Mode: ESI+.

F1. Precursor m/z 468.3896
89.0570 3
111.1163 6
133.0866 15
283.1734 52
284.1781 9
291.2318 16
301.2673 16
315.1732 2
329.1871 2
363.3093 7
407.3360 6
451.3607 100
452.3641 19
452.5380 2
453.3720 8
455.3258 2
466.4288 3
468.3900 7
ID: Tentatively Hexaethylene glycol monododecyl ether, CCCCCCCCCCCCOCCOCCOCCOCCOCCOCCO or a related isomer (C24H50O7, [M+NH4]+). Likely class: Organooxygen compounds. It comes off at 1636 s.
Peak formulas, by exact mass: 111.1163: C8H15+ | 283.1734: C12H27O7+ | 363.3093: C20H43O5+ | 407.3360: C22H47O6+ (loss of C2H7NO) | 451.3607: C24H51O7+ (loss of NH3) | 468.3900: precursor
Chance of each structure for C24H50O7 [M+NH4]+: Hexaethylene glycol monododecyl ether, CCCCCCCCCCCCOCCOCCOCCOCCOCCOCCO: 66% | not listed: 34%

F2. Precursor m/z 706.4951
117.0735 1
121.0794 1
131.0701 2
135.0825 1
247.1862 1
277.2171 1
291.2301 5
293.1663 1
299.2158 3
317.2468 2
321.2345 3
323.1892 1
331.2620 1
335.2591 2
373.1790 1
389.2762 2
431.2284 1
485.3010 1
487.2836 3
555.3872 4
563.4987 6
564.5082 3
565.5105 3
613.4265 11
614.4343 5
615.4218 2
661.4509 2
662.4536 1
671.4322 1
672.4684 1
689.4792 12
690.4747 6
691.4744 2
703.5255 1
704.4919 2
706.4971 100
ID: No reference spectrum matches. No formula scored well. Neutral losses: C3H9NO2 to 615.4218. It comes off at 1640 s.

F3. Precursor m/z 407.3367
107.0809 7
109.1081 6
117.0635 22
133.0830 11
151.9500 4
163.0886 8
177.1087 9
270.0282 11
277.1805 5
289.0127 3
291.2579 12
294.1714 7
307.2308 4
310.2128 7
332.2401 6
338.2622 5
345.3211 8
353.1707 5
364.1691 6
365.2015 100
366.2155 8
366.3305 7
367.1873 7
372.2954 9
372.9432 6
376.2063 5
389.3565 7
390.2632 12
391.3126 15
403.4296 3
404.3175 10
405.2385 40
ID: Ion formula C22H47O6+; adduct and structure open. Another ion of the same compound would help confirm this. Some main peaks are unassigned, so the spectrum may be mixed. It comes off at 1642 s.

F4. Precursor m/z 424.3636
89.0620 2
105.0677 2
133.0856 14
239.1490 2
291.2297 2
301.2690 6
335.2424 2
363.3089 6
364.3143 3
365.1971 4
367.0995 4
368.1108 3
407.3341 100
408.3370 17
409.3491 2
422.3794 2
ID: Tentatively Laureth-5, CCCCCCCCCCCCOCCOCCOCCOCCOCCO or a related isomer (C22H46O6, [M+NH4]+). Likely class: Organooxygen compounds. It comes off at 1643 s.
Peak formulas, by exact mass: 363.3089: C20H43O5+ (loss of C2H7NO) | 407.3341: C22H47O6+ (loss of NH3)
Chance of each structure for C22H46O6 [M+NH4]+: Laureth-5, CCCCCCCCCCCCOCCOCCOCCOCCOCCO: 65% | CC(C)CCCCCCCCCOCCOCCOCCOCCOCCO: 4% | CCCCCC(C)CCCCCOCCOCCOCCOCCOCCO: 3% | CCCCCCC(C)CCCCOCCOCCOCCOCCOCCO: 3% | not listed: 25%

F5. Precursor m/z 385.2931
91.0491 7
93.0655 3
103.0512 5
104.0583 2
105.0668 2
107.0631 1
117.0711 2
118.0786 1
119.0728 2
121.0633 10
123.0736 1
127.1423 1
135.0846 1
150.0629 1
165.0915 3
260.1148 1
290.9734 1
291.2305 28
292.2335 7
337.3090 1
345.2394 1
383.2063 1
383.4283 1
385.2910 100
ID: Ion formula C20H42NaO5+; adduct and structure open. Another ion of the same compound would help confirm this. It comes off at 1647 s.

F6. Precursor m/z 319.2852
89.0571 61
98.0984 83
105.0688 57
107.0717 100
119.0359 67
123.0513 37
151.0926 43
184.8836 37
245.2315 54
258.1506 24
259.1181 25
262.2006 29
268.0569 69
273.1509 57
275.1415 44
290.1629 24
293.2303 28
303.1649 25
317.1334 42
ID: Best ion formula, uncertain: C18H39O4+. This spectrum alone may not be enough to confirm it. Some main peaks are unassigned, so the spectrum may be mixed. It comes off at 1649 s.

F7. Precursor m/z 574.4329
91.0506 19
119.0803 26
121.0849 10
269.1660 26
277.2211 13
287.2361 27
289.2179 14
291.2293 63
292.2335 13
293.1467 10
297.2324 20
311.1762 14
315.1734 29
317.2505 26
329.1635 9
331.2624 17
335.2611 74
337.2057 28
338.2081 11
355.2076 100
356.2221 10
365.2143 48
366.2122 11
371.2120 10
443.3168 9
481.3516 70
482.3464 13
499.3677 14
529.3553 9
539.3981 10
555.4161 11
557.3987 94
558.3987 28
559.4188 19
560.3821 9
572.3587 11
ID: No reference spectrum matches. No formula scored well. Neutral losses: NH3 to 557.3987. Low-mass fragments fit 121.0849 C5H13O3+. It comes off at 1650 s.

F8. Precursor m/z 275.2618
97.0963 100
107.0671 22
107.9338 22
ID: Best ion formula, uncertain: C16H35O3+. A better scan would help confirm this. It comes off at 1653 s.

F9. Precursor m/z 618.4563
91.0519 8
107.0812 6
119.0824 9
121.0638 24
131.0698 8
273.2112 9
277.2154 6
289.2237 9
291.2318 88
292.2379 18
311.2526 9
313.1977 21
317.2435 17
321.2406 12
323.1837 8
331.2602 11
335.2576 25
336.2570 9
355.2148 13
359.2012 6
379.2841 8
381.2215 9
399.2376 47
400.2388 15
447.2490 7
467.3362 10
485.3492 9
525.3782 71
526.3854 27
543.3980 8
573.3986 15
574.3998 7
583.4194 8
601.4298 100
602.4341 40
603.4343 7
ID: C33H64NO9+; most likely C33H60O9 as [M+NH4]+. No structure assigned. It comes off at 1654 s.
Peak formulas, by exact mass: 121.0638: C8H9O+ | 131.0698: C6H11O3+ | 277.2154: C18H29O2+ | 291.2318: C19H31O2+ | 313.1977: C17H29O5+ | 317.2435: C21H33O2+ | 321.2406: C20H33O3+ | 323.1837: C18H27O5+ | 331.2602: C22H35O2+ | 335.2576: C21H35O3+ | 359.2012: C18H31O7+ | 485.3492: C27H49O7+ | 525.3782: C30H53O7+ (loss of C3H11NO2) | 573.3986: C31H57O9+ (loss of C2H7N) | 583.4194: C33H59O8+ (loss of H2O + NH3) | 601.4298: C33H61O9+ (loss of NH3)

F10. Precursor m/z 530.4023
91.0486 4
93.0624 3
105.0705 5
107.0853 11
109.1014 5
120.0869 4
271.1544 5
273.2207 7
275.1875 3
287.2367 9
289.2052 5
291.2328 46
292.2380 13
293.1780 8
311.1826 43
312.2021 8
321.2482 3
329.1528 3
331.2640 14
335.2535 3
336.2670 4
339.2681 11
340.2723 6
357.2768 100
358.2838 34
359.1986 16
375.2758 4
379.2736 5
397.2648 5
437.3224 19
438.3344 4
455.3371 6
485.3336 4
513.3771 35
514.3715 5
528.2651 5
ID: Best ion formula, uncertain: C29H56NO7+. A better scan would help confirm this. Some main peaks are unassigned, so the spectrum may be mixed. It comes off at 1658 s.

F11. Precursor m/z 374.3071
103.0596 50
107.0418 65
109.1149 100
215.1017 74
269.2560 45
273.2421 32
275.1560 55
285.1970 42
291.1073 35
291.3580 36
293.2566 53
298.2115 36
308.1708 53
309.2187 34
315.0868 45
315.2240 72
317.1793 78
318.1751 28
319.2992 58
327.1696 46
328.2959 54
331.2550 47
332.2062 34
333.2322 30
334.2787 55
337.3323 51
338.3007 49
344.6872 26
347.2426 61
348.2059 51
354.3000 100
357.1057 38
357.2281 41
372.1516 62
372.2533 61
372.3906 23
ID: Best ion formula, uncertain: C22H41NNaO2+. Another ion of the same compound would help confirm this. It comes off at 1659 s.

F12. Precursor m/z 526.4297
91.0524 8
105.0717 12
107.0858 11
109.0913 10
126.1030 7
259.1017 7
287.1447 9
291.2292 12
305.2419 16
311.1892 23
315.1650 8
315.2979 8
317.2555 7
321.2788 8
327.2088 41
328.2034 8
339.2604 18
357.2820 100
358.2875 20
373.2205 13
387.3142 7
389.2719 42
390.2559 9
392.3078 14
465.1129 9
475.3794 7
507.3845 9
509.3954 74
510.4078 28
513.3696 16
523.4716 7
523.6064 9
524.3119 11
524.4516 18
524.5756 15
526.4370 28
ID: Best ion formula, uncertain: C27H60NO8+. A better scan would help confirm this. It comes off at 1662 s.

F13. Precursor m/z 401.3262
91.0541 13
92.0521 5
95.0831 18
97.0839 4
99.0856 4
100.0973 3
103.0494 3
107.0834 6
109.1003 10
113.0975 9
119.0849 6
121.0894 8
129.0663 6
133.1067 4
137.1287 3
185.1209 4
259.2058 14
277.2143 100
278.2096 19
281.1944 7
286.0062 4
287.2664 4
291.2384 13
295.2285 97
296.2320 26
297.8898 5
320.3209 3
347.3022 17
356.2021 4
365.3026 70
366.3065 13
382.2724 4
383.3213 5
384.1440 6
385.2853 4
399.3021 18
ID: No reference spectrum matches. No formula scored well. Neutral losses: 2 H2O to 365.3026. Low-mass fragments fit 91.0541 C7H7+. It comes off at 1664 s.

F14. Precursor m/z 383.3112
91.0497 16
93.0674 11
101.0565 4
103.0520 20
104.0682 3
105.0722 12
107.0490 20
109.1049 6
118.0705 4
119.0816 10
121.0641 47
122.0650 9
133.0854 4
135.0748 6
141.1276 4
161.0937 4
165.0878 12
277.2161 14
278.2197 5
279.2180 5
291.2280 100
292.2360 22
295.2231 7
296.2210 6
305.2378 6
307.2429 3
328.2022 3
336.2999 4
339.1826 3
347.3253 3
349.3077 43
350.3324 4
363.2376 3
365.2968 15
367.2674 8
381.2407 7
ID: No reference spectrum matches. No formula scored well. Neutral losses: H2O to 365.2968. It comes off at 1665 s.

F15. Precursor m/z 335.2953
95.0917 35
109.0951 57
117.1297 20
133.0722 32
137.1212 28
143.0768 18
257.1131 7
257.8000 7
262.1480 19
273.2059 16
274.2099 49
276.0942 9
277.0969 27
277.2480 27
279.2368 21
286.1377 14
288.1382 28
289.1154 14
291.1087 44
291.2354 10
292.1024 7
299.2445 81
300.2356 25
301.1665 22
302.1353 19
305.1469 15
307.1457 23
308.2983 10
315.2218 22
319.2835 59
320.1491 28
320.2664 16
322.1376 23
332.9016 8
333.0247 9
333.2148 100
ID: Best ion formula, uncertain: C22H39O2+. Another ion of the same compound would help confirm this. Some main peaks are unassigned, so the spectrum may be mixed. It comes off at 1668 s.

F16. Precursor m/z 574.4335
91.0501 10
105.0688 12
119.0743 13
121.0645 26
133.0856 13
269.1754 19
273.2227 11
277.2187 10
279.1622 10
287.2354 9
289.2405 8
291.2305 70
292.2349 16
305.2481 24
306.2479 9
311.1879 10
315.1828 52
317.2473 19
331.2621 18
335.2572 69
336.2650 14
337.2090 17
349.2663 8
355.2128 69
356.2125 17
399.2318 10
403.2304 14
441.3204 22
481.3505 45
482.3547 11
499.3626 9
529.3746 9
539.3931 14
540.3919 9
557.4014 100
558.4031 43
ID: Best ion formula, uncertain: C31H60NO8+. It comes off at 1672 s.
Peak formulas, by exact mass: 105.0688: C8H9+ | 121.0645: C8H9O+ | 269.1754: C15H25O4+ | 273.2227: C19H29O+ | 287.2354: C20H31O+ | 291.2305: C19H31O2+ | 305.2481: C20H33O2+ | 403.2304: C20H35O8+ | 441.3204: C25H45O6+ | 481.3505: C28H49O6+ (loss of C3H11NO2) | 499.3626: C28H51O7+ (loss of C3H9NO) | 529.3746: C29H53O8+ (loss of C2H7N) | 539.3931: C31H55O7+ (loss of H2O + NH3) | 540.3919: C30H54NO7+ (loss of CH6O) | 557.4014: C31H57O8+ (loss of NH3)

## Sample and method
Organism: Streptomyces
MS platform: micrOTOF-Q II
Preparation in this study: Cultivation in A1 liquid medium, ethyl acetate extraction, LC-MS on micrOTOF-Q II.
Study design: Marine bacteria isolated from Brazilian waters were grown in A1 liquid medium and extracted with ethyl acetate. The design compares different isolates against a medium-only control.
Medium: A1 liquid medium
Method: micrOTOF-Q II
Extract: ethyl acetate
Strain: BRB-033
Material: bacterial culture extract
Data set: Marine Bacteria from Sao / Brazil
Keywords: Marine, Bacteria
Accession: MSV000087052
